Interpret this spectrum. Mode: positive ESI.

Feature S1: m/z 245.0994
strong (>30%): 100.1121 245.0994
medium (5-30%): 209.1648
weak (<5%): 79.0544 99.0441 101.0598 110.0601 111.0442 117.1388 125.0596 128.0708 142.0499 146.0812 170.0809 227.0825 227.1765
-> Low-mass fragments fit 110.0601 C6H8NO+. Formula: undetermined. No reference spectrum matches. tR 111 s.

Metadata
Source given for the study: environmental samples
Mass spectrometer: Q Exactive
Material: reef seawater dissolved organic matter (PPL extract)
Setting: coral reef, Moorea
Extract: solid-phase extraction (PPL)
Study: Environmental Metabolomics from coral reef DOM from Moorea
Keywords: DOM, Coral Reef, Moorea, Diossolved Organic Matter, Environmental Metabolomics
